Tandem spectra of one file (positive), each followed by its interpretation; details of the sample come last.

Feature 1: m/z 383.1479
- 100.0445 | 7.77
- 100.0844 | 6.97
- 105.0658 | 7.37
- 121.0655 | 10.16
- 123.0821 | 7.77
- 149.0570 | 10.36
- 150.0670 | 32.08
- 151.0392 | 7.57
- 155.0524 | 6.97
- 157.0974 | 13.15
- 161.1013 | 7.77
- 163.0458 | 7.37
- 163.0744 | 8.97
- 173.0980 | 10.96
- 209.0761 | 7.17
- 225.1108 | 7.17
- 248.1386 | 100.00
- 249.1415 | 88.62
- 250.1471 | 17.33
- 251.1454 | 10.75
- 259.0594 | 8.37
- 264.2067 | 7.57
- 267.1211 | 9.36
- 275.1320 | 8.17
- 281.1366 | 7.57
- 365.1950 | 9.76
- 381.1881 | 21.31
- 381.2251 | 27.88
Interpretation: By mass alone: 121.0655 C8H9O+, 105.0658 C3H9N2O2+. No confident formula. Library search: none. Observed at 3.1 min.

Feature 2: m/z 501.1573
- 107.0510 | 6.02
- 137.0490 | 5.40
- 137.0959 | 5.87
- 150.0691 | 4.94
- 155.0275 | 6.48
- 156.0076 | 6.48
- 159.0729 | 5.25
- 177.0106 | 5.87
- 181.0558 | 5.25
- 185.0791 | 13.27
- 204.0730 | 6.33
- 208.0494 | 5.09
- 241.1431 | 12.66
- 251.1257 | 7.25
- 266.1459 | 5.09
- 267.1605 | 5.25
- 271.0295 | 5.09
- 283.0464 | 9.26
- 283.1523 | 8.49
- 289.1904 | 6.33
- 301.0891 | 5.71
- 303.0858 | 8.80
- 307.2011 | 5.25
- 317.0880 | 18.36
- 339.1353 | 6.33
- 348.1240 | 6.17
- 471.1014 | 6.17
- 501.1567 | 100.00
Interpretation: Tentative composition C20H30NaO13+. A better scan would help confirm this. Observed at 2.3 min.

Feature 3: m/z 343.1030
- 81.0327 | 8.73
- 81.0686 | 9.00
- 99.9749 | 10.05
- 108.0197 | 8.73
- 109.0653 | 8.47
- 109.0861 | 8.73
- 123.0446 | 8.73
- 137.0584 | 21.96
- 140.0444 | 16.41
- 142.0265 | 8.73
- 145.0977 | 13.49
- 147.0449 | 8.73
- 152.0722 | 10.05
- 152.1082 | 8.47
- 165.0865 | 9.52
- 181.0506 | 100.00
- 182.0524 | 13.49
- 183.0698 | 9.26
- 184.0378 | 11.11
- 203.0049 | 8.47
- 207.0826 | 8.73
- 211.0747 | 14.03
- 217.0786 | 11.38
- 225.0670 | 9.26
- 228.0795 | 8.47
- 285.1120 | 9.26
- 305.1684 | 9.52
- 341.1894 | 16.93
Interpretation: C15H19O9+; most likely C15H18O9 as [M+H]+. No structure assigned. A better scan would help confirm this. Observed at 2.5 min.
Fragment ions: 81.0327 C5H5O+; 109.0653 C7H9O+; 123.0446 C7H7O2+; 147.0449 C9H7O2+; 181.0506 C9H9O4+; 184.0378 C8H8O5+•; 211.0747 C14H11O2+

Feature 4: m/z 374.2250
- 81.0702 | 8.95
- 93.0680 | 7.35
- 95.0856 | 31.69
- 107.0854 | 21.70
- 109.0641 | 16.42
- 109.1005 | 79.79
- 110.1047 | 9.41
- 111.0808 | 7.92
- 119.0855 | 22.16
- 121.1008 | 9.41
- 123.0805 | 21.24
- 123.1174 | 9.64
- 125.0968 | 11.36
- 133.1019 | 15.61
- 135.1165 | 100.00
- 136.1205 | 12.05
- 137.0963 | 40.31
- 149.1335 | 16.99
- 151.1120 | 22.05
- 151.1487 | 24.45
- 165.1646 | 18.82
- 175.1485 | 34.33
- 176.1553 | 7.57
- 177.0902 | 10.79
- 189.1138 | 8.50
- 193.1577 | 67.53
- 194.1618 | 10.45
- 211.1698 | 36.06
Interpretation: By mass alone: 165.1646 C12H21+, 151.1487 C11H19+, 149.1335 C11H17+, 135.1165 C10H15+, 133.1019 C10H13+, 125.0968 C8H13O+, 123.1174 C9H15+, 121.1008 C9H13+, 119.0855 C9H11+, 111.0808 C7H11O+, 109.1005 C8H13+, 107.0854 C8H11+, 95.0856 C7H11+, 81.0702 C6H9+. No confident formula. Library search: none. Observed at 3.1 min.

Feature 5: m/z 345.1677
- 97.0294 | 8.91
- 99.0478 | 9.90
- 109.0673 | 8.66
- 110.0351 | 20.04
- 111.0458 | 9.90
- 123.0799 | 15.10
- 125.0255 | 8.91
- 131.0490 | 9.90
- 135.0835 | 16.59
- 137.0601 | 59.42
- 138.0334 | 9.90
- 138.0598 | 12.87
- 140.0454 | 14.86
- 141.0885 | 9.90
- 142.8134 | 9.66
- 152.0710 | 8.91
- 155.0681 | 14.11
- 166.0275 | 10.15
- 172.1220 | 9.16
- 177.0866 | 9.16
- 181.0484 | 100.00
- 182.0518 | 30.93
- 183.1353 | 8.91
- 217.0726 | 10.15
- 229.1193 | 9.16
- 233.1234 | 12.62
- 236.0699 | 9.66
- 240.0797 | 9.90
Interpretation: Ion formula C20H25O5+; adduct and structure open. A better scan would help confirm this. Observed at 2.8 min.

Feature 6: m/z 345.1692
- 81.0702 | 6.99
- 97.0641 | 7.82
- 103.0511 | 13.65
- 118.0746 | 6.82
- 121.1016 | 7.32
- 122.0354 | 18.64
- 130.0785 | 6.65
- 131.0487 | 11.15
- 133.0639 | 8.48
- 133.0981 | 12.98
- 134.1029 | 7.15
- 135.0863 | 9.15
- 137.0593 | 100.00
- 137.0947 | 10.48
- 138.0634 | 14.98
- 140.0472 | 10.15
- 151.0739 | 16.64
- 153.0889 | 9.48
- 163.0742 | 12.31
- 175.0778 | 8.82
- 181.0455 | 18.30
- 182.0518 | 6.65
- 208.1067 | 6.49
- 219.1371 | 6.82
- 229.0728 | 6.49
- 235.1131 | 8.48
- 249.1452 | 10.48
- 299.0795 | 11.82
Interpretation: C20H25O5+; most likely C20H24O5 as [M+H]+. No structure assigned. Observed at 3.3 min.
Possible structures (probability): 3,4-Divanillyltetrahydrofuran, COc1cc(CC2COCC2Cc2ccc(O)c(OC)c2)ccc1O as [M+H]+, p=0.14; Secoisolariciresinol, COc1cc(CC(CO)C(CO)Cc2ccc(O)c(OC)c2)ccc1O as [M+H-H2O]+, p=0.05; none of these, p=0.81
Fragment ions: 81.0702 C6H9+; 97.0641 C6H9O+; 121.1016 C9H13+; 122.0354 C7H6O2+•; 131.0487 C9H7O+; 133.0639 C9H9O+; 137.0593 C8H9O2+; 140.0472 C7H8O3+•; 219.1371 C14H19O2+; 235.1131 C17H15O+

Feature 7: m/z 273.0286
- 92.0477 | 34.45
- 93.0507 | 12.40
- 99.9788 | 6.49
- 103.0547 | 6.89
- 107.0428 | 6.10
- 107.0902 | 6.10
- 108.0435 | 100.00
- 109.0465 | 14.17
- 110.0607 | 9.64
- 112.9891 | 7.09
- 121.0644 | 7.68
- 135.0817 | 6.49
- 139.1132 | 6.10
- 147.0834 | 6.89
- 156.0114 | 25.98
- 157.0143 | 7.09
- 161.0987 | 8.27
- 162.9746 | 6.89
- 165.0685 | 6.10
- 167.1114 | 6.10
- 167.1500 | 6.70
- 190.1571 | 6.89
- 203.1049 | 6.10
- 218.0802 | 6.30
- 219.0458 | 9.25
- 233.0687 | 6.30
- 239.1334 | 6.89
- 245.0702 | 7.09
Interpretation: By mass alone: 110.0607 C6H8NO+. Candidate ion formulas, none certain: C8H9N4O5S+ 0.11. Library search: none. Observed at 2.5 min.

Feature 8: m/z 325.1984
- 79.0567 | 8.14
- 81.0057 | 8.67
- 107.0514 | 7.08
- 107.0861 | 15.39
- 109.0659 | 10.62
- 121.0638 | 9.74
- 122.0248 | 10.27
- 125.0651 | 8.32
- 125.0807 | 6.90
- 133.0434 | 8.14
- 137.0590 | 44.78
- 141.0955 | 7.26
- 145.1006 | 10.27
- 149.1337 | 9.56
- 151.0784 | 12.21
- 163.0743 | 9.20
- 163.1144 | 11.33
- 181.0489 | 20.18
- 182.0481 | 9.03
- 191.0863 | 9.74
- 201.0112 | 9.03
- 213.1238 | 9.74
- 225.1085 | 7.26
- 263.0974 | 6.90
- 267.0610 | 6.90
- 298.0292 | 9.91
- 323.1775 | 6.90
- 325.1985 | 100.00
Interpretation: By mass alone: 145.1006 C11H13+, 107.0861 C8H11+. No confident formula. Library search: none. Observed at 3.3 min.

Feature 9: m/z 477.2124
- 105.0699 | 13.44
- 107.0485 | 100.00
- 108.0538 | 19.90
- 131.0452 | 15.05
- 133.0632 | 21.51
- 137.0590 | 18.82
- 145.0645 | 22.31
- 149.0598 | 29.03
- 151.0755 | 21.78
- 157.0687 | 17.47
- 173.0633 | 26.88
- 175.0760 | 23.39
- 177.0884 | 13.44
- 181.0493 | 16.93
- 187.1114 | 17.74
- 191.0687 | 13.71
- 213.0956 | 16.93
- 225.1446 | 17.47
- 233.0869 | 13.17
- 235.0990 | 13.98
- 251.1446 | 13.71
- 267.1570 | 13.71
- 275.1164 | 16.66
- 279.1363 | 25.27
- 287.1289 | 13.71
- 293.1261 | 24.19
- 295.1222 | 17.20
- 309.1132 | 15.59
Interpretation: Tentative composition C25H33O9+. Observed at 3.2 min.

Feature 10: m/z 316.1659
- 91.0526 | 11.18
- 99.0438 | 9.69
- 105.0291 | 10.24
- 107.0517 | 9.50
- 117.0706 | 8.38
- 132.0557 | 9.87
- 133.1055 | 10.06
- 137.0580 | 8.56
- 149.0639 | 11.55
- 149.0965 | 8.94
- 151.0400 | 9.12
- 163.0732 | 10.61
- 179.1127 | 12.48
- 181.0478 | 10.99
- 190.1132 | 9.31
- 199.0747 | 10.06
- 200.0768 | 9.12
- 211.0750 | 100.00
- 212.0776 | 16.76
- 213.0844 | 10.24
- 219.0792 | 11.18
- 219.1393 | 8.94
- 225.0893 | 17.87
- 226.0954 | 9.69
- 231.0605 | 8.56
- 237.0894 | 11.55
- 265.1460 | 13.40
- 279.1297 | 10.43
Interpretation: By mass alone: 149.0965 C10H13O+, 117.0706 C9H9+. Candidate ion formulas, none certain: C17H22N3O3+ 0.39. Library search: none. Observed at 2.8 min.

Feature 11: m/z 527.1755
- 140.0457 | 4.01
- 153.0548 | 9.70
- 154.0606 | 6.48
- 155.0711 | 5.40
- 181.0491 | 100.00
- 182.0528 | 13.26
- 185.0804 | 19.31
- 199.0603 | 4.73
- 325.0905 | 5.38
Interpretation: Tentatively COc1cc(C(=O)OCC2OC(Oc3cc(OC)c(OC)c(OC)c3)C(O)C(O)C2O)cc(OC)c1O or a related isomer (C24H30O13, [M+H]+). Observed at 3.2 min.
Possible structures for C24H30O13 [M+H]+ (probability): COc1cc(C(=O)OCC2OC(Oc3cc(OC)c(OC)c(OC)c3)C(O)C(O)C2O)cc(OC)c1O, p=0.12; COc1cc(OC)c(OC2OC(COC(=O)c3cc(OC)c(O)c(OC)c3)C(O)C(O)C2O)c(OC)c1 (in silico), p=0.04; none of these, p=0.84
Fragment ions: 153.0548 C8H9O3+; 155.0711 C8H11O3+; 181.0491 C9H9O4+; 185.0804 C9H13O4+; 199.0603 C9H11O5+; 325.0905 C15H17O8+

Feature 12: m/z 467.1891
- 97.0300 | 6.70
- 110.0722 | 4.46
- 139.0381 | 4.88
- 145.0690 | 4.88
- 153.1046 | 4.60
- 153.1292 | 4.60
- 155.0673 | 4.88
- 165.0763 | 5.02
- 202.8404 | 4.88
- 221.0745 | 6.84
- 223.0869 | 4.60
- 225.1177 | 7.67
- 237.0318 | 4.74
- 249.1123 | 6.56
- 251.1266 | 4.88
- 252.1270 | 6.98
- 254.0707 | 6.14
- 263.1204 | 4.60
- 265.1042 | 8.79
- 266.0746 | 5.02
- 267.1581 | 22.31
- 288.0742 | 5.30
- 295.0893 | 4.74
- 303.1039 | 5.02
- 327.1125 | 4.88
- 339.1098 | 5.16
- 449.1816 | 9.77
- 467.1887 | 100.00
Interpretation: Tentative composition C21H32NaO10+. A better scan would help confirm this. Observed at 2.5 min.
Fragment ions: 139.0381 C7H7O3+; 155.0673 C6H12NaO3+; 165.0763 C6H13O5+; 249.1123 C14H17O4+; 265.1042 C12H18NaO5+; 266.0746 C11H15NaO6+•; 303.1039 C11H20NaO8+; 339.1098 C16H19O8+; 467.1887 C21H32NaO10+ (precursor)

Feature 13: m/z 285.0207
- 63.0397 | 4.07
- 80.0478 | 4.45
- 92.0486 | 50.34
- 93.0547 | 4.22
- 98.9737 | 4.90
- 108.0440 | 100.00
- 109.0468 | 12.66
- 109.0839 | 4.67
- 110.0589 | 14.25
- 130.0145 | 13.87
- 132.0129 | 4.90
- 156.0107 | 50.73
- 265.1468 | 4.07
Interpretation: [M+H]+ of C10H9ClN4O2S, probably Sulfachloropyridazine, Nc1ccc(S(=O)(=O)Nc2ccc(Cl)nn2)cc1. Observed at 2.7 min.
Possible structures for C10H9ClN4O2S [M+H]+ (probability): Sulfachloropyridazine, Nc1ccc(S(=O)(=O)Nc2ccc(Cl)nn2)cc1, p=0.87; Sulfaclozine, Nc1ccc(S(=O)(=O)Nc2cncc(Cl)n2)cc1, p=0.05; none of these, p=0.08
Fragment ions: 92.0486 C6H6N+; 98.9737 C3ClN2+; 108.0440 C6H6NO+; 110.0589 C4H6N4+•; 156.0107 C6H6NO2S+

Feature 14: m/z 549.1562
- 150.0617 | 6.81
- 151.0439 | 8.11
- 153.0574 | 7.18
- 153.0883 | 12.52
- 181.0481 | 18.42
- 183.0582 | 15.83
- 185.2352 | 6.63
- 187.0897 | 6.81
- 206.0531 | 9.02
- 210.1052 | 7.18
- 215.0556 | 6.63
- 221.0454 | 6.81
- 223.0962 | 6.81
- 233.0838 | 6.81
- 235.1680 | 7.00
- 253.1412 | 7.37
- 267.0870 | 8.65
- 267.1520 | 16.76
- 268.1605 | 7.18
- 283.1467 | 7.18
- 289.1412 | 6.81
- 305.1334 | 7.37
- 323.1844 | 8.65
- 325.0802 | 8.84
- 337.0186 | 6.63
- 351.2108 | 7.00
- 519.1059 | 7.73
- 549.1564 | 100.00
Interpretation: Tentative composition C24H30NaO13+. A better scan would help confirm this. Observed at 3.3 min.
Fragment ions: 153.0883 C7H14NaO2+; 181.0481 C7H10NaO4+; 210.1052 C15H14O+•; 215.0556 C9H11O6+; 221.0454 C11H9O5+; 223.0962 C12H15O4+; 253.1412 C12H22NaO4+; 267.0870 C13H15O6+; 289.1412 C15H22NaO4+; 549.1564 C24H30NaO13+ (precursor)

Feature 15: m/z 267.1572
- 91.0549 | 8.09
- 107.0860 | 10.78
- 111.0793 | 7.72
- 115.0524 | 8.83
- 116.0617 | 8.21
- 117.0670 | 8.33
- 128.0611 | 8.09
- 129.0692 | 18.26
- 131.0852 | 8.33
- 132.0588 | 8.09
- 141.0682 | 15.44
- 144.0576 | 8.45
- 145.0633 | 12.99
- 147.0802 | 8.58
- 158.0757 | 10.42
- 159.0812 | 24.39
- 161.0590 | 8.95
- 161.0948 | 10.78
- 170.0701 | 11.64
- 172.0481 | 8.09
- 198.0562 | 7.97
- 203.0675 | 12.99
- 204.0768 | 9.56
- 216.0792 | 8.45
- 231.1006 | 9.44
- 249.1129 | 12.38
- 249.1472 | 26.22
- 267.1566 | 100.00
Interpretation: Losses from the precursor: H2O to 249.1472. By mass alone: 131.0852 C10H11+. Candidate ion formulas, none certain: C13H24NaO4+ 0.13. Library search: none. Observed at 2.9 min.

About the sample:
Organism: Homo sapiens
Instrument: maXis
This injection: side: Right; treatment: immunosuppressant therapy after organ transplant; extract: methanol 100%; method: reverse phase C18, ESI positive, maXis Impact HD; time: lab visit; material: hand skin swab; clinical group: transplant recipients, chronic illness
Dataset: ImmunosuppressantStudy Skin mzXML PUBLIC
